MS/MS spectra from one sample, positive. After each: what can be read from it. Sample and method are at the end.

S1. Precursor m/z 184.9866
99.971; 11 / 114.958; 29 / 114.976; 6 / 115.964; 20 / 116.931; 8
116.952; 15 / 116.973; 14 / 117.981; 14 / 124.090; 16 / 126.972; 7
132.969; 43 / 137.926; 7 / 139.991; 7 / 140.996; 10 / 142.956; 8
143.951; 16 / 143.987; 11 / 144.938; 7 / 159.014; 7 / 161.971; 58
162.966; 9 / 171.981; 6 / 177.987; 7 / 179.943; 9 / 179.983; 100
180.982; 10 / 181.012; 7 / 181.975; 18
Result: Reads as inorganic or metal-containing ion. Retention 46 s.

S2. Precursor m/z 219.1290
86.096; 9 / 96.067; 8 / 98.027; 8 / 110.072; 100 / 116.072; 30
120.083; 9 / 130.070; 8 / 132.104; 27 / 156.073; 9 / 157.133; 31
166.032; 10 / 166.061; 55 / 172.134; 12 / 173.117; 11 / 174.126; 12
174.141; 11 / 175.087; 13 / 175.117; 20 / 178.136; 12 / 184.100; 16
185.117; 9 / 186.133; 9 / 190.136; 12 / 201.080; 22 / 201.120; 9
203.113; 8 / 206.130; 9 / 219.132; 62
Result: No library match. Formula: undetermined. By mass alone: 86.096 C5H12N+. Retention 49 s.

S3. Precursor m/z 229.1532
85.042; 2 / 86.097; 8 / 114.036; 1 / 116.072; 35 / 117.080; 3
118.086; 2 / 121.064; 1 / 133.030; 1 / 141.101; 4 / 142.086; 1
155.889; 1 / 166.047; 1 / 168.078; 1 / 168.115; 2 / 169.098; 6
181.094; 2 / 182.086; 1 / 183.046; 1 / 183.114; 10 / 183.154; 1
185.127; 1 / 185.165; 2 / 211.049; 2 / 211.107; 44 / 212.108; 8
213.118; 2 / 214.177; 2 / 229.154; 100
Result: Ion formula probably C11H21N2O3+. Retention 54 s.
Peaks:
- 229.154: C11H21N2O3+ precursor
- 183.114: C9H15N2O2+ (loss of C2H6O)
- 169.098: C8H13N2O2+ (loss of C3H8O)
- 141.101: C7H13N2O+ (loss of C4H8O2)
- 118.086: C5H12NO2+
- 116.072: C5H10NO2+
- 86.097: C5H12N+
Chance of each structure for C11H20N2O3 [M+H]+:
- H-Ile-Pro-OH, CCC(C)C(N)C(=O)N1CCCC1C(=O)O 12%
- Leucylproline, CC(C)CC(N)C(=O)N1CCCC1C(=O)O 11%
- none of these 77%

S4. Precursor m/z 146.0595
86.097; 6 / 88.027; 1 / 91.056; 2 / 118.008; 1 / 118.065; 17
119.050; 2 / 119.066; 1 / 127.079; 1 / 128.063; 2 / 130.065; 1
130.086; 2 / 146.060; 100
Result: Composition C9H8NO+; not identified further. This scan alone may not settle the call. Retention 56 s.
Peaks:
- 146.060: C9H8NO+ precursor
- 119.050: C8H7O+ (loss of HCN)
- 118.065: C8H8N+ (loss of CO)

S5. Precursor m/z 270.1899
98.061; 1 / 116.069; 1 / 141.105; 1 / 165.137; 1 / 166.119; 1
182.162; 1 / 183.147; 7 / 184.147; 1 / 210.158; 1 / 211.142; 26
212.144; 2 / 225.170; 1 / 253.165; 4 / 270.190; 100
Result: [M+H]+ of C12H23N5O2; a weak lead is cyclo(L-Leu-Arg), CC(C)CC1NC(=O)C(CCCNC(=N)N)NC1=O or something close to it. Retention 58 s.
Peaks:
- 270.190: C12H24N5O2+ precursor
- 253.165: C12H21N4O2+ (loss of NH3)
- 98.061: C5H8NO+
Chance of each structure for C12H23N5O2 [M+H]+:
- cyclo(L-Leu-Arg), CC(C)CC1NC(=O)C(CCCNC(=N)N)NC1=O 36%
- CCC(C)C1NC(=O)C(CCCNC(=N)N)NC1=O (in silico) 8%
- none of these 56%

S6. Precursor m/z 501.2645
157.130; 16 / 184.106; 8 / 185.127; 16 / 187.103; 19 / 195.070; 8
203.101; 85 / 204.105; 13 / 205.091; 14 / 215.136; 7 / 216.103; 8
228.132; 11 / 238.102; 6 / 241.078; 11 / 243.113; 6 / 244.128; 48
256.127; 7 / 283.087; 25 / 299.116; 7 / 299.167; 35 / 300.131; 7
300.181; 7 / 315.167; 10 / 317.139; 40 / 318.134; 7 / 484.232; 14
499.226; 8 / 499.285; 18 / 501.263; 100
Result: Ion C21H37N6O8+, likely [M+H]+ of C21H36N6O8; structure open. Class: Polypeptides. This scan alone may not settle the call. Retention 59 s.
Peaks:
- 501.263: C21H37N6O8+ precursor
- 300.181: C15H26NO5+
- 300.131: C11H18N5O5+
- 299.116: C14H19O7+
- 283.087: C7H15N4O8+
- 244.128: C10H18N3O4+
- 243.113: C14H15N2O2+
- 238.102: C7H16N3O6+
- 216.103: C13H14NO2+
- 205.091: C6H13N4O4+
- 195.070: C4H11N4O5+
- 185.127: C9H17N2O2+

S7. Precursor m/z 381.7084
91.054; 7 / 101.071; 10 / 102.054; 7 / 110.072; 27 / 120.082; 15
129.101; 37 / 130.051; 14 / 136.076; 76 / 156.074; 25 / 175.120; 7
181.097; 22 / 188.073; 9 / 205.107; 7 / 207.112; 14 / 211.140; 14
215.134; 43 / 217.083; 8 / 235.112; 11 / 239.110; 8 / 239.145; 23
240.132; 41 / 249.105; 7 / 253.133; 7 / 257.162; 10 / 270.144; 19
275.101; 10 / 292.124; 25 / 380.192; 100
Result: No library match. Formula: undetermined. By mass alone: 102.054 C4H8NO2+, 101.071 C4H9N2O+. Retention 59 s.

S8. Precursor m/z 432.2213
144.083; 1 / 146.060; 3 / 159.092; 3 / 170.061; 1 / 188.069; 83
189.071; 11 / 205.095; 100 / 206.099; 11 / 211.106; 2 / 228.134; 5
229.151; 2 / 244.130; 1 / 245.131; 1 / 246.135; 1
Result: [M+H]+ of C21H29N5O5; a weak lead is CC(C)CC(NC(=O)C(N)CC(N)=O)C(=O)NC(Cc1c[nH]c2ccccc12)C(=O)O or something close to it. Class: Polypeptides. Retention 60 s.
Peaks:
- 228.134: C10H18N3O3+
Chance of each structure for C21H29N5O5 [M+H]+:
- CC(C)CC(NC(=O)C(N)CC(N)=O)C(=O)NC(Cc1c[nH]c2ccccc12)C(=O)O 23%
- CCC(C)C(NC(=O)C(N)CC(N)=O)C(=O)NC(Cc1c[nH]c2ccccc12)C(=O)O 7%
- none of these 70%

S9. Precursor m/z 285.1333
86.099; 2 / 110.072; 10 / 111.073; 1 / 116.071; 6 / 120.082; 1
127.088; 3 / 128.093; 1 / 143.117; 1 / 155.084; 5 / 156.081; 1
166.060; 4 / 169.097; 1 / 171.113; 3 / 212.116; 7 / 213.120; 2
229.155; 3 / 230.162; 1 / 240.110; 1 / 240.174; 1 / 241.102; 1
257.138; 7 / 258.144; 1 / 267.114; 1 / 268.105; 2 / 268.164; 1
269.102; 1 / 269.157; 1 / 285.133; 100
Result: [M+H]+ of C15H16N4O2; a weak lead is CYCLO(-HIS-PHE), O=C1NC(Cc2cnc[nH]2)C(=O)NC1Cc1ccccc1 or something close to it. Retention 61 s.
Peaks:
- 285.133: C15H17N4O2+ precursor
- 269.102: C14H13N4O2+ (loss of CH4)
- 268.105: C15H14N3O2+ (loss of NH3)
- 257.138: C14H17N4O+ (loss of CO)
- 240.110: C14H14N3O+ (loss of CH3NO)
- 212.116: C13H14N3+ (loss of C2H3NO2)
- 169.097: C8H13N2O2+
- 166.060: C7H8N3O2+
- 156.081: C11H10N+
- 155.084: C12H11+
- 127.088: C6H11N2O+
- 120.082: C8H10N+
- 116.071: C5H10NO2+
- 110.072: C5H8N3+
Chance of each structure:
- CYCLO(-HIS-PHE), O=C1NC(Cc2cnc[nH]2)C(=O)NC1Cc1ccccc1 as [M+H]+ 59%
- Phe-his, NC(Cc1ccccc1)C(=O)NC(Cc1cnc[nH]1)C(=O)O as [M+H-H2O]+ 3%
- none of these 38%

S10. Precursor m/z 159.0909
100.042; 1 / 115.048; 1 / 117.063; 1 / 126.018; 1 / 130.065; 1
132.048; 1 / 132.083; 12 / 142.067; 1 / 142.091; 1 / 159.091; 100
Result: Composition C10H11N2+; not identified further. This scan alone may not settle the call. Retention 61 s.

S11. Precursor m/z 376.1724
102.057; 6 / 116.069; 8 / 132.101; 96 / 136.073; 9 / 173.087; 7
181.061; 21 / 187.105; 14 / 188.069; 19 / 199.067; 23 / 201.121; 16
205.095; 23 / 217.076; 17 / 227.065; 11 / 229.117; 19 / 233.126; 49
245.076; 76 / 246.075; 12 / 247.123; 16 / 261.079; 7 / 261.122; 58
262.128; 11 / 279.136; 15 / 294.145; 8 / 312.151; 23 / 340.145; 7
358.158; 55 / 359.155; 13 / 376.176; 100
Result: Ion formula probably C15H26N3O8+. This scan alone may not settle the call. Retention 64 s.
Peaks:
- 358.158: C15H24N3O7+ (loss of H2O)
- 294.145: C14H20N3O4+ (loss of CH6O4)
- 279.136: C14H19N2O4+ (loss of CH7NO4)
- 261.122: C14H17N2O3+
- 246.075: C13H12NO4+
- 245.076: C9H13N2O6+
- 233.126: C13H17N2O2+
- 229.117: C10H17N2O4+
- 227.065: C9H11N2O5+
- 205.095: C11H13N2O2+
- 201.121: C9H17N2O3+
- 188.069: C11H10NO2+
- 181.061: C8H9N2O3+
- 132.101: C6H14NO2+
- 116.069: C5H10NO2+

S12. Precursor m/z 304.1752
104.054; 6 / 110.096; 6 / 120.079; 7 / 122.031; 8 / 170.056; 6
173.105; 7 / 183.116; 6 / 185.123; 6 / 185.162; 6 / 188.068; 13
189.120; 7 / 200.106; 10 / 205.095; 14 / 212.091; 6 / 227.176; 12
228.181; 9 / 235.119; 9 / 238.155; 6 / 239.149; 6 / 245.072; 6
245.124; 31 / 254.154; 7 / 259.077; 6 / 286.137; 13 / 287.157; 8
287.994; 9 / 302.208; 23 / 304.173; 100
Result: [M+H]+ of C15H21N5O2; a weak lead is N=C(N)NCCCC1NC(=O)C(Cc2ccccc2)NC1=O or something close to it. This scan alone may not settle the call. Retention 65 s.
Peaks:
- 304.173: C15H22N5O2+ precursor
- 239.149: C11H19N4O2+ (loss of C4H3N)
- 238.155: C12H20N3O2+ (loss of C3H2N2)
- 235.119: C11H15N4O2+ (loss of C4H7N)
- 200.106: C13H14NO+
- 173.105: C6H13N4O2+
- 120.079: C8H10N+
- 110.096: C7H12N+
Chance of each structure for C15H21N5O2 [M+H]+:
- N=C(N)NCCCC1NC(=O)C(Cc2ccccc2)NC1=O 57%
- none of these 43%

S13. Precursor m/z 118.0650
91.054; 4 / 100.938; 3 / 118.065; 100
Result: Composition C8H8N+; not identified further. This scan alone may not settle the call. Retention 66 s.
Peaks:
- 118.065: C8H8N+ precursor
- 91.054: C7H7+ (loss of HCN)

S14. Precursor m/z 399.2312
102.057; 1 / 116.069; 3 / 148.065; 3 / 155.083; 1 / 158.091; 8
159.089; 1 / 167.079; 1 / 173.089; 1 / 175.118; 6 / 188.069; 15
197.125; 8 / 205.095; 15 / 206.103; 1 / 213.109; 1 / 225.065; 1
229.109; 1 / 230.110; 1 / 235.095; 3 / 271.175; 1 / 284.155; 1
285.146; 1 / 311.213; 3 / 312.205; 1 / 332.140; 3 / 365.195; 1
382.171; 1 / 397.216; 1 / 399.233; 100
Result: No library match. Formula: undetermined. By mass alone: 116.069 C5H10NO2+. Retention 67 s.

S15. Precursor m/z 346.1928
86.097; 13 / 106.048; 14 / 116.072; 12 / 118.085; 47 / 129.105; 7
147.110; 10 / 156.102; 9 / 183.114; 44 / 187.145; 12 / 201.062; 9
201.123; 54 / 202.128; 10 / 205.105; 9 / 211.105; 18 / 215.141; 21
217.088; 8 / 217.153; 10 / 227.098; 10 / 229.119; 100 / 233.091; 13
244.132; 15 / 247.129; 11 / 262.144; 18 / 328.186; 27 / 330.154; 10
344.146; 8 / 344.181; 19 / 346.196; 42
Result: [M+H]+ of C15H27N3O6; a weak lead is Glu-Val-Val, CC(C)C(NC(=O)C(NC(=O)C(N)CCC(=O)O)C(C)C)C(=O)O or something close to it. Retention 67 s.
Peaks:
- 346.196: C15H28N3O6+ precursor
- 328.186: C15H26N3O5+ (loss of H2O)
- 247.129: C10H19N2O5+ (loss of C5H9NO)
- 233.091: C12H13N2O3+
- 229.119: C10H17N2O4+
- 217.153: C10H21N2O3+
- 217.088: C13H13O3+
- 215.141: C10H19N2O3+
- 201.123: C9H17N2O3+
- 187.145: C9H19N2O2+
- 183.114: C9H15N2O2+
- 156.102: C8H14NO2+
- 118.085: C5H12NO2+
- 116.072: C5H10NO2+
- 106.048: C3H8NO3+
- 86.097: C5H12N+
Chance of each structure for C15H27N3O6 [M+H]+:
- Glu-Val-Val, CC(C)C(NC(=O)C(NC(=O)C(N)CCC(=O)O)C(C)C)C(=O)O 36%
- none of these 64%

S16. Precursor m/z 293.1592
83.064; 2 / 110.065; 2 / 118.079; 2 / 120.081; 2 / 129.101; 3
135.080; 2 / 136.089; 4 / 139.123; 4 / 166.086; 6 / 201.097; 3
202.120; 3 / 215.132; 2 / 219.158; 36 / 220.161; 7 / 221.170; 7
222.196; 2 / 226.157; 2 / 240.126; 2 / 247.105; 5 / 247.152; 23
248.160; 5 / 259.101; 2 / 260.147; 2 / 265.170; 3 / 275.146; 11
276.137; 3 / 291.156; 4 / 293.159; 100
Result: Ion formula probably C14H21N4O3+. Retention 68 s.

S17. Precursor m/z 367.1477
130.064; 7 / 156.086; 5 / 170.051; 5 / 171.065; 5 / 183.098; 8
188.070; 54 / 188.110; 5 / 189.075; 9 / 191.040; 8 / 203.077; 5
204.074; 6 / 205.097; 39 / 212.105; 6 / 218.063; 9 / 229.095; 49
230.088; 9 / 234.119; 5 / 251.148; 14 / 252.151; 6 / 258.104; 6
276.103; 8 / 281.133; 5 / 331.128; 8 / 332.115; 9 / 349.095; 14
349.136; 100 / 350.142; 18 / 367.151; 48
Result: Ion C17H23N2O7+, likely [M+H]+ of C17H22N2O7; structure open. This scan alone may not settle the call. Retention 70 s.
Peaks:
- 367.151: C17H23N2O7+ precursor
- 349.136: C17H21N2O6+ (loss of H2O)
- 332.115: C17H18NO6+ (loss of H2O + NH3)
- 331.128: C17H19N2O5+ (loss of 2 H2O)
- 229.095: C13H13N2O2+
- 218.063: C8H12NO6+
- 212.105: C14H14NO+
- 205.097: C11H13N2O2+
- 188.070: C11H10NO2+
- 183.098: C5H15N2O5+
- 171.065: C8H11O4+
- 130.064: C9H8N+

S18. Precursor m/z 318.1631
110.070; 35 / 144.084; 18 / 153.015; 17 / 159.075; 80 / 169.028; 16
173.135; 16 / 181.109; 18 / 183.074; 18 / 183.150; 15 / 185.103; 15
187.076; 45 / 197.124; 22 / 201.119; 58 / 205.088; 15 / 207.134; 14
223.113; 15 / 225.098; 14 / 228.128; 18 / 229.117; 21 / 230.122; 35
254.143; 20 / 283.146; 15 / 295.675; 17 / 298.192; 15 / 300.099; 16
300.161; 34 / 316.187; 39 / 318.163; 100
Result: Ion formula probably C13H24N3O6+. This scan alone may not settle the call. Retention 70 s.

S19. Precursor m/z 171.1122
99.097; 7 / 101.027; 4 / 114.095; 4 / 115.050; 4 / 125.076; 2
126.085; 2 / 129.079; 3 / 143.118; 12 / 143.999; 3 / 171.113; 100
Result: Ion formula probably C8H15N2O2+. May be an in-source fragment. Retention 71 s.

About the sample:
Species: Staphylococcus capitis
MS platform: maXis
Preparation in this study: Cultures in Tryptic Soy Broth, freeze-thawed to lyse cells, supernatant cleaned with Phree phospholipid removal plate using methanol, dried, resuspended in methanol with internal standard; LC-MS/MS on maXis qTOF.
Sample: setting: healthy human skin isolate; medium: Tryptic Soy Broth; material: bacterial culture supernatant extract; extract: methanol
Data set: Staphylococcus healthy skin isolates
MassIVE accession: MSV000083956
